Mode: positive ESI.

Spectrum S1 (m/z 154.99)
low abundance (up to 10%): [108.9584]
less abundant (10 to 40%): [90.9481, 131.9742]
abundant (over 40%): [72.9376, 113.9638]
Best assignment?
Likely inorganic or metal-containing ion. Confidence 0.80. Retention 5.1 min.

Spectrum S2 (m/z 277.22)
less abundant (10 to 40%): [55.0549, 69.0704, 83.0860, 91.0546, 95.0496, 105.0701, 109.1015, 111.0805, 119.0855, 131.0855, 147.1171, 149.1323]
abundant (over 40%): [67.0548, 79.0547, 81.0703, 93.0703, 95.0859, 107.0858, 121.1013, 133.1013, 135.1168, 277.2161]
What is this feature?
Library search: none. No confident formula. By mass alone: 69.0704 C5H9+, 67.0548 C5H7+. Retention 5.1 min.

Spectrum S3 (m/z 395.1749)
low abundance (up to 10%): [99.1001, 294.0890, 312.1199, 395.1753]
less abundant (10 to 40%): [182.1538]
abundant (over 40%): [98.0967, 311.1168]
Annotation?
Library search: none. No confident formula. By mass alone: 98.0967 C6H12N+. Retention 5.1 min.

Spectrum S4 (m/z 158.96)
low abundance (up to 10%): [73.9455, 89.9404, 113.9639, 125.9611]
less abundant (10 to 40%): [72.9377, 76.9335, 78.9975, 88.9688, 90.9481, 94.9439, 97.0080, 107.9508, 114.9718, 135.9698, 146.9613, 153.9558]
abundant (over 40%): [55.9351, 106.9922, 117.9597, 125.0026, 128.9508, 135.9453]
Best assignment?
Probably not a sample metabolite as such: calcium adduct ion, CaC4H2NO2Na+. Confidence 0.69. Retention 5.1 min.

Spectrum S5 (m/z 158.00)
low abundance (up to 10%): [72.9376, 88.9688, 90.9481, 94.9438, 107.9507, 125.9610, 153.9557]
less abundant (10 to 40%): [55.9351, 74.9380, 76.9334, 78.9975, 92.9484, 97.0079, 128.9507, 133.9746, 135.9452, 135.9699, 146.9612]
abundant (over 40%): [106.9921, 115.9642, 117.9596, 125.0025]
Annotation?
Likely inorganic or metal-containing ion. This scan alone may not settle the call. Confidence 0.78. Retention 5.1 min.

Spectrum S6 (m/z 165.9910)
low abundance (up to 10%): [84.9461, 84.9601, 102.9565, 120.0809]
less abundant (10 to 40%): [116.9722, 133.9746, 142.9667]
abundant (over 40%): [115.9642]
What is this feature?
Likely inorganic or metal-containing ion. Confidence 0.80. Retention 5.1 min.

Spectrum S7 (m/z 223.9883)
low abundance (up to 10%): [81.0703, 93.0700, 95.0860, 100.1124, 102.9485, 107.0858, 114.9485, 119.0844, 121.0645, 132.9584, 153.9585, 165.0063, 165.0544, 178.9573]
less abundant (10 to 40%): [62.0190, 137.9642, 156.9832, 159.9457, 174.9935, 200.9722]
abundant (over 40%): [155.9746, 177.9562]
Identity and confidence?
Likely inorganic or metal-containing ion. Confidence 0.80. Retention 5.1 min.

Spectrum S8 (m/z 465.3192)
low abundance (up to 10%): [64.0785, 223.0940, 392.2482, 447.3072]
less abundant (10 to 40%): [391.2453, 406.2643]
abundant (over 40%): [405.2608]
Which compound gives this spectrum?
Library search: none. No confident formula. Retention 5.1 min.

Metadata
Sample origin: Euphorbiaceae
MS platform: Q-Exactive Plus
Preparation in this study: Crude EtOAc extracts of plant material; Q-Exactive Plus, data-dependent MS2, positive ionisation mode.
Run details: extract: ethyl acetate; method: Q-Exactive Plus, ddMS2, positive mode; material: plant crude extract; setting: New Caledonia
Project: New Caledonian Euphorbiaceae part1
